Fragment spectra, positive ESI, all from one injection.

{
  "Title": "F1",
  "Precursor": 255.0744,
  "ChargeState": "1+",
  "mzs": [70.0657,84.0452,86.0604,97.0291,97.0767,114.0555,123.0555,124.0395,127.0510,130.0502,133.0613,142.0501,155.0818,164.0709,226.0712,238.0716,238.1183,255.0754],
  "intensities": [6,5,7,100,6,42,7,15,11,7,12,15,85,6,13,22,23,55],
  "assignment": ["C4H8N+","C4H6NO+","C4H8NO+","C5H5O2+","C5H9N2+","C5H8NO2+","C6H7N2O+","C6H6NO2+","C5H7N2O2+","C5H8NO3+","C4H9N2O3+","C6H8NO3+","C7H11N2O2+ loss of C2H5KO2","C9H10NO2+ loss of H6KNO2","","","","C9H16KN2O4+ (precursor)"]
}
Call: Tentative composition C9H16KN2O4+. Another ion of the same compound would help confirm this. Elutes at 46 s.

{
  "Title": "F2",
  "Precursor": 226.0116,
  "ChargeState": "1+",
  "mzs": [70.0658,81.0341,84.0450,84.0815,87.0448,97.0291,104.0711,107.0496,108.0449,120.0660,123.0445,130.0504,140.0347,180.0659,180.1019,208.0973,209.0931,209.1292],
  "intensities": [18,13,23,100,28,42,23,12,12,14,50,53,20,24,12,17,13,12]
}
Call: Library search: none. Formula: undetermined. Small ions: 130.0504 C5H8NO3+, 87.0448 C4H7O2+, 84.0450 C4H6NO+, 70.0658 C4H8N+. Commonly read as 84.0450 (glutamate or glutamine fragment), 70.0658 (proline immonium), though other structures fit. Elutes at 46 s.

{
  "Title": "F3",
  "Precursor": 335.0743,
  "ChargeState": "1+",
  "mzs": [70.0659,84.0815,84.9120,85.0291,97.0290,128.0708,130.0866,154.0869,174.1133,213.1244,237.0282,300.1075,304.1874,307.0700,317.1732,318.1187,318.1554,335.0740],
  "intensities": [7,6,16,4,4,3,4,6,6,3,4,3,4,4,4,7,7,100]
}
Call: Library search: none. Formula: undetermined. Small ions: 174.1133 C8H16NO3+, 154.0869 C8H12NO2+, 130.0866 C6H12NO2+, 128.0708 C6H10NO2+, 97.0290 C5H5O2+, 85.0291 C4H5O2+, 84.0815 C5H10N+, 70.0659 C4H8N+. Commonly read as 84.0815 (lysine or pipecolate immonium), 70.0659 (proline immonium), though other structures fit. Elutes at 47 s.

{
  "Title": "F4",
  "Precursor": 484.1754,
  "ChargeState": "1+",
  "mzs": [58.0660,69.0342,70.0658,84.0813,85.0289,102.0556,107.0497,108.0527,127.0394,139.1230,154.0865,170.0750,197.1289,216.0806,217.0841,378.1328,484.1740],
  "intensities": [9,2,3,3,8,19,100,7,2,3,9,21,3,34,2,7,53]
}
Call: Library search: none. Formula candidates: C21H30N3O8S+ (80% of fragment height). Small ions: 154.0865 C8H12NO2+, 107.0497 C7H7O+, 102.0556 C4H8NO2+, 85.0289 C4H5O2+. Elutes at 47 s.

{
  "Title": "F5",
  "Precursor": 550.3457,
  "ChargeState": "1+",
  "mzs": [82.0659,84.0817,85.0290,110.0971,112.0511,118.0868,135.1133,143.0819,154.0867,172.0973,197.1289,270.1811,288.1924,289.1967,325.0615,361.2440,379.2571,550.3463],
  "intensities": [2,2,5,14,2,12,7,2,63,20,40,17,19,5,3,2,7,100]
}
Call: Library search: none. Formula: undetermined. Small ions: 172.0973 C8H14NO3+, 154.0867 C8H12NO2+, 135.1133 C5H15N2O2+, 118.0868 C5H12NO2+, 110.0971 C7H12N+, 85.0290 C4H5O2+. Elutes at 47 s.

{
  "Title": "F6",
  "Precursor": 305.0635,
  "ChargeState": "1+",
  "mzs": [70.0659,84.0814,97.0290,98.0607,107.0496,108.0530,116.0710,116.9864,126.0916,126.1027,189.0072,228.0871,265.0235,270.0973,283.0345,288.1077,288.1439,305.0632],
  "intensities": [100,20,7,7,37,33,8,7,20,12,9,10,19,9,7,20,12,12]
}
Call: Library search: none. Formula: undetermined. Small ions: 126.0916 C7H12NO+, 116.0710 C5H10NO2+, 107.0496 C7H7O+, 98.0607 C5H8NO+, 97.0290 C5H5O2+, 84.0814 C5H10N+, 70.0659 C4H8N+. Commonly read as 84.0814 (lysine or pipecolate immonium), 70.0659 (proline immonium), though other structures fit. Elutes at 48 s.

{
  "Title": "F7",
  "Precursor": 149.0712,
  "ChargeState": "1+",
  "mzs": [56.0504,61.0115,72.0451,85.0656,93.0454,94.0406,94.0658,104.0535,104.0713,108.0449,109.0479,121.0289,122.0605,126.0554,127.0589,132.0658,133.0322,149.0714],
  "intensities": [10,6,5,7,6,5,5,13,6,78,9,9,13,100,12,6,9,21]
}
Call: Tentative composition C8H9N2O+. Elutes at 49 s.

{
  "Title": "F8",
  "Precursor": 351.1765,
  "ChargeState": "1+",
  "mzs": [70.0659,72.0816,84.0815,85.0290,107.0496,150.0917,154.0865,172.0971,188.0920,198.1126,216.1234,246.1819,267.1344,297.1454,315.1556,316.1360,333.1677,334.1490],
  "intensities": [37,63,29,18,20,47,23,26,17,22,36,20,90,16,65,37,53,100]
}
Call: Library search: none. Formula: undetermined. Neutral losses: H2O to 333.1677, 2 H2O to 315.1556, 3 H2O to 297.1454. Small ions: 150.0917 C9H12NO+, 107.0496 C7H7O+, 85.0290 C4H5O2+, 84.0815 C5H10N+, 72.0816 C4H10N+, 70.0659 C4H8N+. Commonly read as 84.0815 (lysine or pipecolate immonium), 70.0659 (proline immonium), though other structures fit. Elutes at 49 s.

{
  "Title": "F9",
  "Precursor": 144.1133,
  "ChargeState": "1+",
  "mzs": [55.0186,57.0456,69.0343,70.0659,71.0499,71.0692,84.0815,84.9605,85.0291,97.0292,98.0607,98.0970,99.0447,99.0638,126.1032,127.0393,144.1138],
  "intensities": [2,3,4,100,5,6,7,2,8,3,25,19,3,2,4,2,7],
  "assignment": ["","","","C4H8N+ loss of C2H6N2O","C4H7O+ loss of C2H7N3","","C5H10N+ loss of CH4N2O","","","","C5H8NO+ loss of CH6N2","","","","C6H12N3+ loss of H2O","","C6H14N3O+ (precursor)"]
}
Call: C6H14N3O+; most likely C6H13N3O as [M+H]+. No structure assigned. Elutes at 49 s.

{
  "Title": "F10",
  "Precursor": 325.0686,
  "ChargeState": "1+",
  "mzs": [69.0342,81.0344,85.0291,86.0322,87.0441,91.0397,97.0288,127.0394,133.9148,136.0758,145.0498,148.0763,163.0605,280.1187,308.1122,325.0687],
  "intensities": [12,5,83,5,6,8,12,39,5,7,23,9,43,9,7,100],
  "assignment": ["C4H5O+","C5H5O+","C4H5O2+","","C4H7O2+","C3H7O3+","C5H5O2+","C6H7O3+","","","C6H9O4+","","C6H11O5+","","","C13H18KO7+ (precursor)"]
}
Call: C13H18KO7+; most likely C13H18O7 as [M+K]+. No structure assigned. Class: Organooxygen compounds. Another ion of the same compound would help confirm this. Elutes at 49 s.

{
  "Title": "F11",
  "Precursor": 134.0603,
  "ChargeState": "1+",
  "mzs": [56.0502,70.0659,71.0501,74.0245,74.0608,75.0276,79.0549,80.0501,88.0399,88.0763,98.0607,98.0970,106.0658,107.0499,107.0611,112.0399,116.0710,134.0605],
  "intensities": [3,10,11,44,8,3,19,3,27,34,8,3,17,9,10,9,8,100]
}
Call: The ion is C8H8NO+. Elutes at 49 s.

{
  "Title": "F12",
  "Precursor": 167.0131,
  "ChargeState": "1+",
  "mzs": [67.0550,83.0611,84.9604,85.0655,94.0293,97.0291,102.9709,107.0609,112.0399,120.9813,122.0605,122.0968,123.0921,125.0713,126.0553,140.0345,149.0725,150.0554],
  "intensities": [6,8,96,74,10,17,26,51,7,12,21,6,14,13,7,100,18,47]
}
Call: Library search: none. Formula: undetermined. Small ions: 94.0293 C5H4NO+. Elutes at 50 s.

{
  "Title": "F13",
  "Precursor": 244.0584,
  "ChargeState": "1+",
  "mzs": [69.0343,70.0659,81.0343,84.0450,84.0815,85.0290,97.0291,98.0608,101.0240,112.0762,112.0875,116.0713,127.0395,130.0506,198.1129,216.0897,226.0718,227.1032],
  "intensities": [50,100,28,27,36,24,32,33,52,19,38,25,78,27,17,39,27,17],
  "assignment": ["C4H5O+","C4H8N+","C5H5O+","C4H6NO+","C5H10N+","C4H5O2+","C5H5O2+","C5H8NO+","C4H5O3+","C6H10NO+","","C5H10NO2+","C6H7O3+","C5H8NO3+","","","",""]
}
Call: Tentative composition C8H15KNO5+. Another ion of the same compound would help confirm this. Elutes at 50 s.

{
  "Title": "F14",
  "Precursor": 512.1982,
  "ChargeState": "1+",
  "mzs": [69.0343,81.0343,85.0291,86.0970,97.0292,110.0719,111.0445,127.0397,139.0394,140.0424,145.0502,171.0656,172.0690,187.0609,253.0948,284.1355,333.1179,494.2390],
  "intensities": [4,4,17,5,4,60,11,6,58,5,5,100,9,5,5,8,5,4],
  "assignment": ["","","C4H5O2+","","C5H5O2+","","C6H7O2+","C6H7O3+","C7H7O3+","","C6H9O4+","C8H11O4+","","C8H11O5+","","C10H22NO8+","",""]
}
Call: Tentatively COc1cc(OC2OC(CO)C(O)C(O)C2O)cc(OC)c1OC1OC(CO)C(O)C(O)C1O or a related isomer (C20H30O14, [M+NH4]+). Elutes at 50 s.

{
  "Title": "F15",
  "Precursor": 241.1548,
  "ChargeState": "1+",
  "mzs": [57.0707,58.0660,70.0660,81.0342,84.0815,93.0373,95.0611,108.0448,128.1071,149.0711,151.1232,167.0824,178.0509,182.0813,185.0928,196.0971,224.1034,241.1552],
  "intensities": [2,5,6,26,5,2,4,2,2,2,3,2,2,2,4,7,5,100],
  "assignment": ["C4H9+","C3H8N+","C4H8N+","C5H5O+","C5H10N+","","C5H7N2+","C6H6NO+","C7H14NO+","","C9H15N2+ loss of C3H6O3","C8H11N2O2+ loss of C4H10O","","C9H12NO3+ loss of C3H9N","C8H13N2O3+ loss of C4H8","C10H14NO3+ loss of C2H7N","","C12H21N2O3+ (precursor)"]
}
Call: Tentative composition C12H21N2O3+. Elutes at 51 s.

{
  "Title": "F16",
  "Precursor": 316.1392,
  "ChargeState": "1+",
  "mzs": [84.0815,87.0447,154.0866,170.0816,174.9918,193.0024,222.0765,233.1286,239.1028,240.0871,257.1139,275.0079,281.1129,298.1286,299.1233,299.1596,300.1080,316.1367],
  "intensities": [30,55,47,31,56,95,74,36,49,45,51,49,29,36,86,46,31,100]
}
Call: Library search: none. Formula: undetermined. Neutral losses: H2O to 298.1286, C6H10O4 to 170.0816, C6H10O5 to 154.0866. Small ions: 170.0816 C8H12NO3+, 154.0866 C8H12NO2+, 87.0447 C4H7O2+, 84.0815 C5H10N+. Commonly read as 84.0815 (lysine or pipecolate immonium), though other structures fit. Elutes at 51 s.

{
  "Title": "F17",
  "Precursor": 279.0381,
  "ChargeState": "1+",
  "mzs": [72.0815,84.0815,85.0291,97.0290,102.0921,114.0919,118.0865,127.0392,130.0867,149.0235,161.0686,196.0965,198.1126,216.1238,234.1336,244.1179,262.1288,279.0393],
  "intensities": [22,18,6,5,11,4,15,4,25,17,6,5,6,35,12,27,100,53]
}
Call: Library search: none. Formula: undetermined. Small ions: 130.0867 C6H12NO2+, 85.0291 C4H5O2+, 84.0815 C5H10N+, 72.0815 C4H10N+. Commonly read as 84.0815 (lysine or pipecolate immonium), though other structures fit. Elutes at 51 s.

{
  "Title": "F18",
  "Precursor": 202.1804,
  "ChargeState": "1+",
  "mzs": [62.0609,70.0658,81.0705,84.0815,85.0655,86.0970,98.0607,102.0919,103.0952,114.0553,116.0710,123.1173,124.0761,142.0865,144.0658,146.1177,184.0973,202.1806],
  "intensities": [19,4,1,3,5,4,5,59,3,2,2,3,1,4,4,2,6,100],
  "assignment": ["C2H8NO+","C4H8N+","","C5H10N+ tetrahydropyridinium (piperidine type)","C5H9O+","C5H12N+","C5H8NO+","C5H12NO+","","","","C9H15+ loss of C2H9NO2","","","","","","C11H24NO2+ (precursor)"]
}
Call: [M+H]+ of C11H23NO2, probably 4-Hydroxy-1-(2-hydroxyethyl)-2,2,6,6-tetramethylpiperidine, CC1(C)CC(O)CC(C)(C)N1CCO. Class: Piperidines. Elutes at 51 s.
Chance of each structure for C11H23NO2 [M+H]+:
4-Hydroxy-1-(2-hydroxyethyl)-2,2,6,6-tetramethylpiperidine, CC1(C)CC(O)CC(C)(C)N1CCO 75%
1-(2-hydroxyethyl)-2,2,5,6-tetramethylpiperidin-4-ol, CC1C(O)CC(C)(C)N(CCO)C1C 4%
1-(2-hydroxyethyl)-2,2,5,5-tetramethylpiperidin-4-ol, CC1(C)CN(CCO)C(C)(C)CC1O 4%
something else 17%

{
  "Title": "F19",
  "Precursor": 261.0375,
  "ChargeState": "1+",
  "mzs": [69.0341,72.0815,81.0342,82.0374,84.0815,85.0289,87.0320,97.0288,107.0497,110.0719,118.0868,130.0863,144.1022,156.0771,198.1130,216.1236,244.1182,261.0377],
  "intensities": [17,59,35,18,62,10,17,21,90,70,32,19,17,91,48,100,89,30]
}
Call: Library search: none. Formula: undetermined. Small ions: 156.0771 C6H10N3O2+, 110.0719 C5H8N3+, 107.0497 C7H7O+, 97.0288 C5H5O2+, 85.0289 C4H5O2+, 84.0815 C5H10N+, 81.0342 C5H5O+, 69.0341 C4H5O+. Commonly read as 110.0719 (histidine immonium), 84.0815 (lysine or pipecolate immonium), though other structures fit. Elutes at 51 s.

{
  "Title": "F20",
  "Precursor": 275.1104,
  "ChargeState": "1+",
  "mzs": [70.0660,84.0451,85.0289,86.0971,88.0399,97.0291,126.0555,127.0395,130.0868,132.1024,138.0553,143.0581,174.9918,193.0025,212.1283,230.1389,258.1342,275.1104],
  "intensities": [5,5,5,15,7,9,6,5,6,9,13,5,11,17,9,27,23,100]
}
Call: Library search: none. Formula: undetermined. Small ions: 138.0553 C7H8NO2+, 132.1024 C6H14NO2+, 130.0868 C6H12NO2+, 126.0555 C6H8NO2+, 97.0291 C5H5O2+, 88.0399 C3H6NO2+, 86.0971 C5H12N+, 85.0289 C4H5O2+, 84.0451 C4H6NO+. Commonly read as 86.0971 (leucine or isoleucine immonium), 84.0451 (glutamate or glutamine fragment), though other structures fit. Elutes at 51 s.

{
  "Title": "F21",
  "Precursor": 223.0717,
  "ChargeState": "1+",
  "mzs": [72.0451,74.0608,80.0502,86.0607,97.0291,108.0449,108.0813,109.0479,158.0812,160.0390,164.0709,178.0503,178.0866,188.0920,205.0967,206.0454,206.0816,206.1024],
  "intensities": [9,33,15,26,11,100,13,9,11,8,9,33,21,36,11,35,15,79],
  "assignment": ["C3H6NO+","","C5H6N+","C4H8NO+","C5H5O2+","C6H6NO+","C7H10N+","","","","C9H10NO2+ loss of CHNO2","C9H8NO3+ loss of CH3NO","","","","C10H8NO4+ loss of NH3","",""]
}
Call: Tentative composition C10H11N2O4+. Elutes at 51 s.

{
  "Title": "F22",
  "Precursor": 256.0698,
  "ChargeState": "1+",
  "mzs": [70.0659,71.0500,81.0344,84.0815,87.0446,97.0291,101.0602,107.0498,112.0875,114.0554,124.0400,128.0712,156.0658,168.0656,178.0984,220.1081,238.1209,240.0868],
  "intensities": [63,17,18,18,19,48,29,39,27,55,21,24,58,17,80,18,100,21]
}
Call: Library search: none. Formula: undetermined. Small ions: 124.0400 C6H6NO2+, 114.0554 C5H8NO2+, 112.0875 C5H10N3+, 107.0498 C7H7O+, 101.0602 C5H9O2+, 97.0291 C5H5O2+, 87.0446 C4H7O2+, 81.0344 C5H5O+, 70.0659 C4H8N+. Commonly read as 70.0659 (proline immonium), though other structures fit. Elutes at 52 s.

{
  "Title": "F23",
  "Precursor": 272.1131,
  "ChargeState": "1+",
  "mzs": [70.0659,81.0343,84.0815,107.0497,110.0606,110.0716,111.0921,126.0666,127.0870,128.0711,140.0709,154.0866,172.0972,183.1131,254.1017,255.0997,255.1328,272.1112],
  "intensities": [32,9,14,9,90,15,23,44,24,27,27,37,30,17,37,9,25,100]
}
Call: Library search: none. Formula: undetermined. Neutral losses: C5H8O4 to 140.0709, C6H10O5 to 110.0606. Small ions: 172.0972 C8H14NO3+, 154.0866 C8H12NO2+, 140.0709 C7H10NO2+, 128.0711 C6H10NO2+, 127.0870 C6H11N2O+, 126.0666 C5H8N3O+, 111.0921 C6H11N2+, 110.0716 C5H8N3+, 110.0606 C6H8NO+, 107.0497 C7H7O+, 84.0815 C5H10N+, 81.0343 C5H5O+, 70.0659 C4H8N+. Commonly read as 110.0716 (histidine immonium), 84.0815 (lysine or pipecolate immonium), 70.0659 (proline immonium), though other structures fit. Elutes at 52 s.

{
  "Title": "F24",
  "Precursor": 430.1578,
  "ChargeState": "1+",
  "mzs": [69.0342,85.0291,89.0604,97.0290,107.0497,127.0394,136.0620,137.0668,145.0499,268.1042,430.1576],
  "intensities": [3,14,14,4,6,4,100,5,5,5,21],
  "assignment": ["","C4H5O2+","C4H9O2+","","C7H7O+","","","","C6H9O4+","C9H18NO8+","C16H24N5O9+ (precursor)"]
}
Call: Tentative composition C16H24N5O9+. Elutes at 52 s.
Chance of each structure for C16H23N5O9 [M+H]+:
Nc1ncnc2c1ncn2C1OC(CO)C(OC2OC(CO)C(O)C(O)C2O)C1O 8%
Nc1ncnc2c1ncn2C1OC(COC2OC(CO)C(O)C(O)C2O)C(O)C1O (in silico) 3%
something else 89%

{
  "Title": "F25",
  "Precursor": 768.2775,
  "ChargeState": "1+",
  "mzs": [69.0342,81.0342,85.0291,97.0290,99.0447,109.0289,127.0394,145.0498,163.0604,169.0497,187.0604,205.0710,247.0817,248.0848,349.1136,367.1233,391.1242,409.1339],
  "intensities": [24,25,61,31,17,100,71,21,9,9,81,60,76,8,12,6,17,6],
  "assignment": ["C4H5O+","C5H5O+","C4H5O2+","C5H5O2+","C5H7O2+","C6H5O2+","C6H7O3+","C6H9O4+","C6H11O5+","C8H9O4+","C8H11O5+","C8H13O6+","C10H15O7+","","C14H21O10+","","",""]
}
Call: Tentatively CC(=O)OCC1OC(O)C(O)C(OC2OC(CO)C(O)C(OC3OC(CO)C(O)C(OC(C)=O)C3OC3OC(CO)C(O)C(O)C3O)C2O)C1O or a related isomer (C28H46O23, [M+NH4]+). Class: Organooxygen compounds. Elutes at 53 s.

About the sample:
Sample origin: Cyrtopodium glutiniferum
Acquired on: Q Exactive Plus
Study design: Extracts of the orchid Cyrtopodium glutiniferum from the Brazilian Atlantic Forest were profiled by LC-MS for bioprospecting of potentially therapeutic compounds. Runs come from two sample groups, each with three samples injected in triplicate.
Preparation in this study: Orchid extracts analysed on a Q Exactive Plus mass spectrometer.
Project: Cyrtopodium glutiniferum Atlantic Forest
